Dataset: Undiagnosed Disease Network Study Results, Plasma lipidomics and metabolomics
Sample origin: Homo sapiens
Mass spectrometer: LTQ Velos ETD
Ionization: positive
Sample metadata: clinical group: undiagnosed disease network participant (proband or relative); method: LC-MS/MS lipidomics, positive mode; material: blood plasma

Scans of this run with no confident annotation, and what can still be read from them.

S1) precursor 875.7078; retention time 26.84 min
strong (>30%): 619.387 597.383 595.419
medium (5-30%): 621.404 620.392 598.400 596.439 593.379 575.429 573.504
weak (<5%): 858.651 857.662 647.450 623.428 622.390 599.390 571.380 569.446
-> Ion formula C55H96NaO6+; adduct and structure open. A better scan would help confirm this. Some main peaks are unassigned, so the spectrum may be mixed.

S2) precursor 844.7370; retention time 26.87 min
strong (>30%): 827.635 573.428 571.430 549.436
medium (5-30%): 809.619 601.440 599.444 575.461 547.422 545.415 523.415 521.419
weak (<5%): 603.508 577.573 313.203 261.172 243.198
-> Tentative composition C53H98NO6+. Some main peaks are unassigned, so the spectrum may be mixed.

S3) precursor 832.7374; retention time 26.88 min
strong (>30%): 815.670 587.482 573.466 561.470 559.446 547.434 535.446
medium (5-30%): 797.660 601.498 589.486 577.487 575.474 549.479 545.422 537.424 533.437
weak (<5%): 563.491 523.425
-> Tentative composition C52H98NO6+. Some main peaks are unassigned, so the spectrum may be mixed.

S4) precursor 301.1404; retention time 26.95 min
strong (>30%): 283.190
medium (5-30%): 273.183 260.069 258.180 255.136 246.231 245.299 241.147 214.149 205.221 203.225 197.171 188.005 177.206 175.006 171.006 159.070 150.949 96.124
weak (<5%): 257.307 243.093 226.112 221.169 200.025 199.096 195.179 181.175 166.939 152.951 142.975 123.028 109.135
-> Tentative composition C16H22NaO4+.

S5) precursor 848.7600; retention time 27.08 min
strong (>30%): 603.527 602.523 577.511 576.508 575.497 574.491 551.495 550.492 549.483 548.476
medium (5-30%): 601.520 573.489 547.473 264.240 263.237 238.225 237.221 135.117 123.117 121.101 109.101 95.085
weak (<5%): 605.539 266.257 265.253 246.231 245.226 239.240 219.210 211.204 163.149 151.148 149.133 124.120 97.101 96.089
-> Ion formula C53H100NO6+; adduct and structure open. The selected precursor is its M+2 isotope peak.

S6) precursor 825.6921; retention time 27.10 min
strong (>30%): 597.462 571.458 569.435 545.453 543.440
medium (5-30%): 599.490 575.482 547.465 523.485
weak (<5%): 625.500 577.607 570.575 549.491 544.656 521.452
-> Tentative composition C51H94NaO6+. A better scan would help confirm this.

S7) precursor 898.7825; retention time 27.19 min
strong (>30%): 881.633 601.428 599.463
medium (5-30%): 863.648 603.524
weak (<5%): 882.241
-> Tentative composition C57H104NO6+. A better scan would help confirm this.

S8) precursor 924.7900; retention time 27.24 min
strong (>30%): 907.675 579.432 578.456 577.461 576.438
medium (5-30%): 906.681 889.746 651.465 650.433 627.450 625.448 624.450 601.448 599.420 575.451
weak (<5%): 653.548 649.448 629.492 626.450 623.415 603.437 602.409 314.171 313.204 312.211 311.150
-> Ion formula C59H104NO6+; adduct and structure open. Likely class: Glycerolipids. The selected precursor is its M+2 isotope peak.

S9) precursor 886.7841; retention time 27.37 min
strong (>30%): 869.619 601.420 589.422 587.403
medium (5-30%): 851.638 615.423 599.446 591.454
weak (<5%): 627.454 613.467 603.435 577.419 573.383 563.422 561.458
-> Tentative composition C56H104NO6+. A better scan would help confirm this. Some main peaks are unassigned, so the spectrum may be mixed.

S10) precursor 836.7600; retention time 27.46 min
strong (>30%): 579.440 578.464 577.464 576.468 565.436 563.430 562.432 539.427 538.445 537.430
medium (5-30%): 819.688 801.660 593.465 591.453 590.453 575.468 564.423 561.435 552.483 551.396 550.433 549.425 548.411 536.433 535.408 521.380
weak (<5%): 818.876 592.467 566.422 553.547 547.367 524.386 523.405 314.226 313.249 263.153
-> Tentative composition C52H100NO6+. The selected precursor is its M+2 isotope peak.

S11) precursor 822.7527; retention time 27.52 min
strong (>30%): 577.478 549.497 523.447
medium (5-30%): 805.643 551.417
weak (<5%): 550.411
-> Tentative composition C51H100NO6+. Some main peaks are unassigned, so the spectrum may be mixed.

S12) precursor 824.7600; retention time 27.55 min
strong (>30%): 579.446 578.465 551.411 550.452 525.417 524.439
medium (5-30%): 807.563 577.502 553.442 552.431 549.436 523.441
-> Tentative composition C51H100NO6+. The selected precursor is its M+2 isotope peak.

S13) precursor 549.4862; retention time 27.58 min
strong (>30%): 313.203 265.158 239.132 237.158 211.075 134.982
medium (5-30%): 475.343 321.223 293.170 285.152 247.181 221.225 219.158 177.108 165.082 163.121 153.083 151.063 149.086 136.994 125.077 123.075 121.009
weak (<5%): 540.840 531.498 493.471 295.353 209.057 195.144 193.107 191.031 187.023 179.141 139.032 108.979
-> Ion formula C35H65O4+; adduct and structure open. A better scan would help confirm this. Some main peaks are unassigned, so the spectrum may be mixed.

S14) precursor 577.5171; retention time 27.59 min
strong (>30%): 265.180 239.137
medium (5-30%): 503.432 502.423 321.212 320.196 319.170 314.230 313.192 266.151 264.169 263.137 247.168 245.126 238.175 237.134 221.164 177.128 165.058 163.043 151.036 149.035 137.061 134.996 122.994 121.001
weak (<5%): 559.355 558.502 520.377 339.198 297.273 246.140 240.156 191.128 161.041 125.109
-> Ion formula C37H69O4+; adduct and structure open. A better scan would help confirm this.

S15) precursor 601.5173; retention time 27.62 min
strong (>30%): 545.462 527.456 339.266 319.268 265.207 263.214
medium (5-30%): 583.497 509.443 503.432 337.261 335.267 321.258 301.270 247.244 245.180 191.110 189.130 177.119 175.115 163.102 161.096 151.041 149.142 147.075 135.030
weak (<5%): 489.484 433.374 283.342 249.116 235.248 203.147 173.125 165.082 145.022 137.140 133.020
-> Tentative composition C39H69O4+. A better scan would help confirm this. Some main peaks are unassigned, so the spectrum may be mixed.

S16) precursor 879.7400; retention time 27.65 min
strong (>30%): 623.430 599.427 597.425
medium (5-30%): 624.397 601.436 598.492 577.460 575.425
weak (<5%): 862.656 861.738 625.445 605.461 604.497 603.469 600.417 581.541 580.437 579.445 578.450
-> Ion formula C55H100NaO6+; adduct and structure open. A better scan would help confirm this.
